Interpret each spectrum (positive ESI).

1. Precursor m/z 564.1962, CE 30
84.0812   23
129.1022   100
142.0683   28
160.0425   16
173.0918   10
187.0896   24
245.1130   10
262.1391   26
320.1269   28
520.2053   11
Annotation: Small ions: 173.0918 C7H13N2O3+, 129.1022 C6H13N2O+, 84.0812 C5H10N+. Often a marker: 84.0812 (lysine or pipecolate immonium); isomers are possible. No formula scored well. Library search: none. Retention time: 730 s.

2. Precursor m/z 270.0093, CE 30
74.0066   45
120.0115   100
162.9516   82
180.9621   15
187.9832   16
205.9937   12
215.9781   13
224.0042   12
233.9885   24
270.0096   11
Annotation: Precursor loses 2 H2O to 233.9885, CH2O2 to 224.0042, 3 H2O to 215.9781, CH2O2 + H2O to 205.9937. Ranked ion formulas (unconfirmed): C7H12NO6S2+ (score 0.42, explains 84%); C9H9N3O3PS+ (score 0.09, explains 68%). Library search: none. Retention time: 732 s.

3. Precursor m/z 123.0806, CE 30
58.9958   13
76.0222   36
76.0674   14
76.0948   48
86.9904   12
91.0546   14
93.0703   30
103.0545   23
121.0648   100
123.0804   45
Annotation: C8H11O+; most likely C8H10O as [M+H]+. No structure assigned. Retention time: 733 s.

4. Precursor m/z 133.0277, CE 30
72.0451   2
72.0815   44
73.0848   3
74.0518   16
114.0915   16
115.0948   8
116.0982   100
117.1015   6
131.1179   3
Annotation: No formula scored well. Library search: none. The spectrum may be mixed. Retention time: 734 s.

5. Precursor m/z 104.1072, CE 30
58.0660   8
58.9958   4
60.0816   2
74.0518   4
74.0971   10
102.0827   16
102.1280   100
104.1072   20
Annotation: Ion formula probably C5H14NO+. A better scan would help confirm this. Some main peaks are unassigned, so the spectrum may be mixed. Retention time: 734 s.

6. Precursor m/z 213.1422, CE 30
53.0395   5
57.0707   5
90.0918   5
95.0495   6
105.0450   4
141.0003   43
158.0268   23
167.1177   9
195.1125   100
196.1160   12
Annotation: Ion formula probably C10H18N3O2+. The selected precursor is its M+1 isotope peak. Retention time: 735 s.

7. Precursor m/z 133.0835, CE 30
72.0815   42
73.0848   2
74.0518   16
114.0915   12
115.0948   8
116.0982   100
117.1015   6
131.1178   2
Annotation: No formula scored well. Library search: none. The spectrum may be mixed. Retention time: 737 s.

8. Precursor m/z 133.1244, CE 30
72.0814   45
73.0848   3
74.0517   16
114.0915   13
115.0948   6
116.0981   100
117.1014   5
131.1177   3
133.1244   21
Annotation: The ion is C6H15N2O+. The selected precursor is its M+2 isotope peak. Retention time: 738 s.

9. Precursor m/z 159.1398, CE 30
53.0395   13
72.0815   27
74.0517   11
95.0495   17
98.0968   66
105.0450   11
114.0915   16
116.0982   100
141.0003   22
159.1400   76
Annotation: No formula scored well. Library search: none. Retention time: 740 s.

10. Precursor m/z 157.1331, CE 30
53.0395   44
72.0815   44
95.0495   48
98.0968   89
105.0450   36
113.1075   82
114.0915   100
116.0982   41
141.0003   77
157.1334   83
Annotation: C8H17N2O+; most likely C8H16N2O as [M+H]+. No structure assigned. Retention time: 740 s.
Fragment ions: 53.0395: C4H5+ | 72.0815: C4H10N+ loss of C4H7NO | 98.0968: C6H12N+ loss of C2H5NO | 113.1075: C6H13N2+ loss of C2H4O | 114.0915: C6H12NO+ loss of C2H5N | 157.1334: C8H17N2O+ precursor

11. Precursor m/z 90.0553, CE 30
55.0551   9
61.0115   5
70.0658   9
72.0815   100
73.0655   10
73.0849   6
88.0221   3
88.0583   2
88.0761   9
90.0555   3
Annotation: The ion is C3H8NO2+. Some main peaks are unassigned, so the spectrum may be mixed. Retention time: 740 s.

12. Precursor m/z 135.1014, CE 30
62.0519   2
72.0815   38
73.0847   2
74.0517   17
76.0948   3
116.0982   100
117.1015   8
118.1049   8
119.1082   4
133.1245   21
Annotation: C6H15O3+; most likely C6H14O3 as [M+H]+. No structure assigned. Some main peaks are unassigned, so the spectrum may be mixed. The spectrum may be mixed. Retention time: 742 s.

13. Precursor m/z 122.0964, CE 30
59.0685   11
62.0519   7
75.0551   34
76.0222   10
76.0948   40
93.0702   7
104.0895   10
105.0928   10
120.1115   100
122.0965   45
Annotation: Ion formula probably C8H12N+. A better scan would help confirm this. Some main peaks are unassigned, so the spectrum may be mixed. Retention time: 742 s.

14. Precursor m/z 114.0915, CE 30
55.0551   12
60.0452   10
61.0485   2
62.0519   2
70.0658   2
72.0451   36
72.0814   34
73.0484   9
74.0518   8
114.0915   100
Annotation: Precursor loses C2H2O to 72.0814, C3H6 to 72.0451. Small ions: 72.0814 C4H10N+, 72.0451 C3H6NO+, 70.0658 C4H8N+. No formula scored well. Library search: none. Retention time: 743 s.

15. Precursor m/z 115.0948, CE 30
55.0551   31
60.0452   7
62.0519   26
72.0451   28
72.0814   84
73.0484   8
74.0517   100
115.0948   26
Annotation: C6H12NO+; most likely C6H11NO as [M+H]+. No structure assigned. The selected precursor is its M+1 isotope peak. Retention time: 743 s.

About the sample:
Organism: Mus musculus gut microbiota
Instrument: Thermo Q Exactive Orbitrap
Time: 24 h
Dose: 4 g/L
Material: culture medium of fecal microbiota
Treatment: 13C-inulin
Method: HILIC positive mode
Sample: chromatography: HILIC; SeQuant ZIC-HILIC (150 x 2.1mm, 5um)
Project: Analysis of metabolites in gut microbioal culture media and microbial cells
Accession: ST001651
